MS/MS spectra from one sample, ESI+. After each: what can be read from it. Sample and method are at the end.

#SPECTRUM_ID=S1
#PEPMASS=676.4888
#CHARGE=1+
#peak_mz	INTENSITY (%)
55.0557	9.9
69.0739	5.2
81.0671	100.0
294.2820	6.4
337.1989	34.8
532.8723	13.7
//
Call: Best ion formula, uncertain: C36H71NO8P+. A better scan would help confirm this. Some main peaks are unassigned, so the spectrum may be mixed. Elutes at 1781 s.

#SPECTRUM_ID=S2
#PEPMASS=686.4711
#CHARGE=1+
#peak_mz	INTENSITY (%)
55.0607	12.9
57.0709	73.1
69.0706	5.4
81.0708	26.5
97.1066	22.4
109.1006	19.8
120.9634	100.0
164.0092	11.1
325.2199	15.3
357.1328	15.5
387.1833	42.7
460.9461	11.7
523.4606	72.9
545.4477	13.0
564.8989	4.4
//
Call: Best ion formula, uncertain: C35H70NNaO8P+. Elutes at 2041 s.

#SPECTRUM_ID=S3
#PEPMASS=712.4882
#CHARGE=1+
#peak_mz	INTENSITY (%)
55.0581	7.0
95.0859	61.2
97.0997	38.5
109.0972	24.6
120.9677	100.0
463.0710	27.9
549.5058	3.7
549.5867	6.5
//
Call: Likely formula C37H72NO8P ([M+Na]+, ion C37H72NNaO8P+). (p = 0.82). Elutes at 2042 s.
Assigned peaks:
  120.9677 C2H2O4P+
  97.0997 C7H13+
  95.0859 C7H11+

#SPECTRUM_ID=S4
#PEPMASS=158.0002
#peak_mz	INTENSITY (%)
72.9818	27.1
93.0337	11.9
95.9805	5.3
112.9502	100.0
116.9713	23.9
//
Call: Best ion formula, uncertain: C6H5ClNO2+. Some main peaks are unassigned, so the spectrum may be mixed. Elutes at 2282 s.

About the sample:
Sample origin: Nocardia sp.
Instrument: 6530A Q-TOF LC/MS
Strain: CC216A
Latitude and longitude as deposited: 26.59 N, 102.03 W
Study: Mexican Actinobacterial Isolates
